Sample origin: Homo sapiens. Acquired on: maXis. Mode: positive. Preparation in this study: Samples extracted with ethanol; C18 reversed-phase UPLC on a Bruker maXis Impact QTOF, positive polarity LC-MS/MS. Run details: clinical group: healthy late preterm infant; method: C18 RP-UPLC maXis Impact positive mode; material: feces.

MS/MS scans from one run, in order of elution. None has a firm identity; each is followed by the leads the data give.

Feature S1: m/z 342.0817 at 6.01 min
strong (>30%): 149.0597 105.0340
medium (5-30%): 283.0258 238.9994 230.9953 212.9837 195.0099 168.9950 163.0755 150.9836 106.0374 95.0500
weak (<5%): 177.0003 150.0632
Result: Reads as calcium adduct ion (CaC17H19N2OCl+). (p = 0.55)

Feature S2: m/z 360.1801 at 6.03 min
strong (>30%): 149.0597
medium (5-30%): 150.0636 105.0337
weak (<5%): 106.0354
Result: Best ion formula, uncertain: C20H26NO5+. (p = 0.53).
Peaks: 105.0337 = C7H5O+ | 149.0597 = C9H9O2+

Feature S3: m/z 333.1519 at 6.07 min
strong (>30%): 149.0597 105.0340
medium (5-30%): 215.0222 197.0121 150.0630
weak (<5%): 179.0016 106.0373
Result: Likely Diethylene glycol dibenzoate, O=C(OCCOCCOC(=O)c1ccccc1)c1ccccc1 (C18H18O5, [M+NH4]+). The selected precursor is its M+1 isotope peak. (p = 0.80)

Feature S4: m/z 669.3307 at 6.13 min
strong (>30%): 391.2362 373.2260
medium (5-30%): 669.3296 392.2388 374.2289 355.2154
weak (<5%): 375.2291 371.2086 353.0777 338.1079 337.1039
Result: Candidate ion formulas, none certain: C37H49O11+ (100% of fragment height).

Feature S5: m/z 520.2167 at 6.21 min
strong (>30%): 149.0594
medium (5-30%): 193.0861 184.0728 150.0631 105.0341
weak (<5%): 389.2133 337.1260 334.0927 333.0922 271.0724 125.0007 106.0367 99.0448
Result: Ion C26H34NO10+, likely [M+NH4]+ of C26H30O10; structure open. This scan alone may not settle the call. (p = 0.90).
Peaks: 105.0341 = C7H5O+ | 149.0594 = C9H9O2+ | 193.0861 = C11H13O3+ | 337.1260 = C17H21O7+
Chance of each structure for C26H30O10 [M+NH4]+: 21% O=C(CCC(=O)OCCOCCOC(=O)c1ccccc1)OCCOCCOC(=O)c1ccccc1 (in silico) | 79% something else

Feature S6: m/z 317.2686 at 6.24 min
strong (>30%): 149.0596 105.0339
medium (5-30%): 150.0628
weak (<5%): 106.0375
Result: Ion C18H37O4+, likely [M+H]+ of C18H36O4; structure open.

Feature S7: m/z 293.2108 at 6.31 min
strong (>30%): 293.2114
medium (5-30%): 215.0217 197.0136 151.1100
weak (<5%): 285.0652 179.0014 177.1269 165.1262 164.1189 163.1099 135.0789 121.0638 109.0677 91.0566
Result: Composition C18H29O3+; not identified further. This scan alone may not settle the call.

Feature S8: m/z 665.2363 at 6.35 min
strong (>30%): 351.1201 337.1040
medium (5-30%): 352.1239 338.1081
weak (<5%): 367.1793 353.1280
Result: Candidate ion formulas, none certain: C39H37O10+ (100% of fragment height).

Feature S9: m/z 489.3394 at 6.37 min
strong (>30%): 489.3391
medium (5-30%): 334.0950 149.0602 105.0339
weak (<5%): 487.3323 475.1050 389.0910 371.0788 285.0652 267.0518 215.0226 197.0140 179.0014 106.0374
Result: Best ion formula, uncertain: C24H50NaO8+. Another ion of the same compound would help confirm this.

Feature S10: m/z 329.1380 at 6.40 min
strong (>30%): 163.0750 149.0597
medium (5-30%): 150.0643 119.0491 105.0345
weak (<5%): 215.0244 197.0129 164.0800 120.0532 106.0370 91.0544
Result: [M+H]+ of C19H20O5; best candidate, uncertain: 2-(2-benzoyloxyethoxy)ethyl 4-methylbenzoate, Cc1ccc(C(=O)OCCOCCOC(=O)c2ccccc2)cc1. (p = 0.61).
Peaks: 105.0345 = C7H5O+ | 119.0491 = C8H7O+ | 149.0597 = C9H9O2+ | 163.0750 = C10H11O2+
Chance of each structure for C19H20O5 [M+H]+: 61% 2-(2-benzoyloxyethoxy)ethyl 4-methylbenzoate, Cc1ccc(C(=O)OCCOCCOC(=O)c2ccccc2)cc1 | 39% something else

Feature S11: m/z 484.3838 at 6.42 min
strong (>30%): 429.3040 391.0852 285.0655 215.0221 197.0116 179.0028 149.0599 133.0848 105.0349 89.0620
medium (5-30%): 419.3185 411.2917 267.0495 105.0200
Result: Best ion formula, uncertain: C24H54NO8+. This scan alone may not settle the call.

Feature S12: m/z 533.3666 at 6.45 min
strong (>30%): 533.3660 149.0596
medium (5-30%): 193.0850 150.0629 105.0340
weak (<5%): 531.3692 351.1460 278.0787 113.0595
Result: Best ion formula, uncertain: C26H54NaO9+. Another ion of the same compound would help confirm this. (p = 0.65).
Peaks: 105.0340 = C7H5O+ | 149.0596 = C9H9O2+ | 533.3660 = C26H54NaO9+ (precursor)

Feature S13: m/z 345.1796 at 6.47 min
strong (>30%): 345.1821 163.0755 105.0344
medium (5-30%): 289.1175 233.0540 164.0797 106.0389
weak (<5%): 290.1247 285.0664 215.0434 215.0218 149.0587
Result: Ion C15H31NaO5P+, likely [M+Na]+ of C15H31O5P; structure open. This scan alone may not settle the call. (p = 0.72).
Peaks: 105.0344 = C7H5O+ | 163.0755 = C10H11O2+ | 215.0434 = C7H13NaO4P+ | 233.0540 = C7H15NaO5P+ | 289.1175 = C11H23NaO5P+ (loss of C4H8) | 345.1821 = C15H31NaO5P+ (precursor)
Chance of each structure for C15H31O5P [M+Na]+: 33% butyl 3-dibutoxyphosphorylpropanoate, CCCCOC(=O)CCP(=O)(OCCCC)OCCCC | 5% butyl 2-dibutoxyphosphorylpropanoate, CCCCOC(=O)C(C)P(=O)(OCCCC)OCCCC | 62% something else

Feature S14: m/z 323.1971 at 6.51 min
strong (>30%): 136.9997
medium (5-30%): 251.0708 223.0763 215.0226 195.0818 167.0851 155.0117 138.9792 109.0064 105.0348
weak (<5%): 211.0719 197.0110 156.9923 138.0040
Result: [M+H]+ of C15H31O5P; best candidate, uncertain: butyl 3-dibutoxyphosphorylpropanoate, CCCCOC(=O)CCP(=O)(OCCCC)OCCCC. (p = 0.66).
Peaks: 105.0348 = C7H5O+ | 109.0064 = C2H6O3P+ | 136.9997 = C3H6O4P+ | 138.9792 = C2H4O5P+ | 211.0719 = C7H16O5P+
Chance of each structure for C15H31O5P [M+H]+: 66% butyl 3-dibutoxyphosphorylpropanoate, CCCCOC(=O)CCP(=O)(OCCCC)OCCCC | 34% something else

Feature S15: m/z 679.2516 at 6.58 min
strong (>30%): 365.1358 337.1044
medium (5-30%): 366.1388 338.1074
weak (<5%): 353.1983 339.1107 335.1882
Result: Best ion formula, uncertain: C38H40NaO10+. Another ion of the same compound would help confirm this. (p = 0.56)

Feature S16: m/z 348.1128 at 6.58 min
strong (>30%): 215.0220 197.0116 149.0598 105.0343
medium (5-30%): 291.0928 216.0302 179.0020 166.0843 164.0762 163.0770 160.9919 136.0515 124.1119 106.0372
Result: No confident match or formula.

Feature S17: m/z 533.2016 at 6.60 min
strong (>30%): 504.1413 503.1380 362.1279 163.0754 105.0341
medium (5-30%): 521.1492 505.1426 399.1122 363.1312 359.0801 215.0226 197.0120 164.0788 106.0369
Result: Best ion formula, uncertain: C26H26FN8O4+. This spectrum alone may not be enough to confirm it. (p = 0.76).
Chance of each structure for C26H25FN8O4 [M+H]+: 57% C#CCN(Cc1cc2c(=O)[nH]c(C)nc2cc1C)c1ccc(C(=O)NC(CCc2nn[nH]n2)C(=O)O)c(F)c1 | 43% something else

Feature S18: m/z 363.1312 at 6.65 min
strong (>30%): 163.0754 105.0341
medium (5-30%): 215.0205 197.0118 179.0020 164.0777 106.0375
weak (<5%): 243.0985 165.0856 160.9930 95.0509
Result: Candidate ion formulas, none certain: C14H24N2O7P+ (89% of fragment height).

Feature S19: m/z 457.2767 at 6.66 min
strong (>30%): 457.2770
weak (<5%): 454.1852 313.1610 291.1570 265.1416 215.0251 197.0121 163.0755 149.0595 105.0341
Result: Tentatively Bis[2-(2-butoxyethoxy)ethyl] hexandioate, CCCCOCCOCCOC(=O)CCCCC(=O)OCCOCCOCCCC or a related isomer (C22H42O8, [M+Na]+). This scan alone may not settle the call. (p = 0.61).
Peaks: 105.0341 = C7H5O+ | 163.0755 = C10H11O2+ | 265.1416 = C13H22NaO4+ | 313.1610 = C14H26NaO6+ | 457.2770 = C22H42NaO8+ (precursor)
Chance of each structure for C22H42O8 [M+Na]+: 24% Bis[2-(2-butoxyethoxy)ethyl] hexandioate, CCCCOCCOCCOC(=O)CCCCC(=O)OCCOCCOCCCC | 6% bis[2-(2-butoxyethoxy)ethyl] 2,3-dimethylbutanedioate, CCCCOCCOCCOC(=O)C(C)C(C)C(=O)OCCOCCOCCCC | 5% bis[2-(2-butoxyethoxy)ethyl] 3-methylpentanedioate, CCCCOCCOCCOC(=O)CC(C)CC(=O)OCCOCCOCCCC | 65% something else

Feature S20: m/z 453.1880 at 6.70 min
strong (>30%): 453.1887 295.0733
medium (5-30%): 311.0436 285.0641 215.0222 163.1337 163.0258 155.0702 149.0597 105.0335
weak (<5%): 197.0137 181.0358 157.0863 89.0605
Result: Best ion formula, uncertain: C24H30NaO7+. This scan alone may not settle the call.

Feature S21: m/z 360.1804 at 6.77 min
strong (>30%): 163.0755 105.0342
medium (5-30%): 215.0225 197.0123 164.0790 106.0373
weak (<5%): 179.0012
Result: [M+NH4]+ of C20H22O5; best candidate, uncertain: Di(propylene glycol) dibenzoate, CC(COCC(C)OC(=O)c1ccccc1)OC(=O)c1ccccc1. (p = 0.62).
Peaks: 105.0342 = C7H5O+ | 163.0755 = C10H11O2+
Chance of each structure for C20H22O5 [M+NH4]+: 62% Di(propylene glycol) dibenzoate, CC(COCC(C)OC(=O)c1ccccc1)OC(=O)c1ccccc1 | 14% 2-(2-benzoyloxypropoxy)propyl benzoate, CC(COC(=O)c1ccccc1)OCC(C)OC(=O)c1ccccc1 | 6% 2-(1-benzoyloxypropan-2-yloxy)propyl benzoate, CC(COC(=O)c1ccccc1)OC(C)COC(=O)c1ccccc1 | 4% 3-(3-benzoyloxypropoxy)propyl benzoate, O=C(OCCCOCCCOC(=O)c1ccccc1)c1ccccc1 | 14% something else

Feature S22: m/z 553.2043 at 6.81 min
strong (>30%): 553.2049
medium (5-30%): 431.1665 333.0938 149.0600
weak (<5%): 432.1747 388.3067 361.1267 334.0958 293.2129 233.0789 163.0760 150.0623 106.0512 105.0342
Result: Ion C28H34NaO10+, likely [M+Na]+ of C28H34O10; structure open. (p = 0.75).
Peaks: 105.0342 = C7H5O+ | 149.0600 = C9H9O2+ | 163.0760 = C10H11O2+ | 293.2129 = C18H29O3+ | 553.2049 = C28H34NaO10+ (precursor)
Chance of each structure for C28H34O10 [M+Na]+: 7% bis[2-(2-benzoyloxyethoxy)ethyl] hexanedioate, O=C(CCCCC(=O)OCCOCCOC(=O)c1ccccc1)OCCOCCOC(=O)c1ccccc1 | 4% O=C(CCC(=O)OCCOCCOC(=O)c1ccccc1)OCCCOCCCOC(=O)c1ccccc1 (in silico) | 89% something else

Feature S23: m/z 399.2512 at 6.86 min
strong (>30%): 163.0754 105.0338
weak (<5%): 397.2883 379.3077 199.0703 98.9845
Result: [M+H]+ of C18H39O7P; best candidate, uncertain: Tri(butoxyethyl)phosphate, CCCCOCCOP(=O)(OCCOCCCC)OCCOCCCC. This scan alone may not settle the call. (p = 0.70).
Peaks: 105.0338 = C7H5O+ | 163.0754 = C10H11O2+
Chance of each structure for C18H39O7P [M+H]+: 75% Tri(butoxyethyl)phosphate, CCCCOCCOP(=O)(OCCOCCCC)OCCOCCCC | 3% tris[1-(2-methylpropoxy)ethyl] phosphate, CC(C)COC(C)OP(=O)(OC(C)OCC(C)C)OC(C)OCC(C)C | 3% tris[2-(2-methylpropoxy)ethyl] phosphate, CC(C)COCCOP(=O)(OCCOCC(C)C)OCCOCC(C)C | 19% something else

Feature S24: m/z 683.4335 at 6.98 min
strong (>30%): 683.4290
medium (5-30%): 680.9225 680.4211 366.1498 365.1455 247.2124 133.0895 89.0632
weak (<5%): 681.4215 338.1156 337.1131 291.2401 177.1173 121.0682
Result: Best ion formula, uncertain: C35H64NaO11+. This scan alone may not settle the call.

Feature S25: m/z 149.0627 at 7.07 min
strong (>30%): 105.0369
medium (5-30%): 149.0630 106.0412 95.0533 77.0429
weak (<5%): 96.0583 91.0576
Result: Candidate ion formulas, none certain: C6H13O2S+ (70% of fragment height).

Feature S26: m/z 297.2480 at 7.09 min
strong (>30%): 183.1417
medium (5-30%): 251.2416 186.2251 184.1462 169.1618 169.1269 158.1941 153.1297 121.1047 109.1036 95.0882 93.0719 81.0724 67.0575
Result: Neutral losses: CH2O2 to 251.2416. Small ions: 93.0719 C7H9+.

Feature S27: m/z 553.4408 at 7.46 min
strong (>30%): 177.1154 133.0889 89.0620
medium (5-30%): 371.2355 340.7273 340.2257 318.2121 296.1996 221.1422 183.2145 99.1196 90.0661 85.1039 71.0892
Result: Best ion formula, uncertain: C28H61N2O8+. Another ion of the same compound would help confirm this. (p = 0.88).
Peaks: 296.1996 = C20H26NO+ | 371.2355 = C15H35N2O8+

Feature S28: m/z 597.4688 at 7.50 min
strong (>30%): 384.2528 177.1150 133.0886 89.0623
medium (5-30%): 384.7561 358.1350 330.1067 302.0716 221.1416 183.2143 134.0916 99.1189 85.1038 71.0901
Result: Small ions: 99.1189 C7H15+.

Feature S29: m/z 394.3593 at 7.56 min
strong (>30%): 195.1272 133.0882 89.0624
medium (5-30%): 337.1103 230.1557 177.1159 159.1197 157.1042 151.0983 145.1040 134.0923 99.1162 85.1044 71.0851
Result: Small ions: 99.1162 C7H15+, 71.0851 C5H11+.
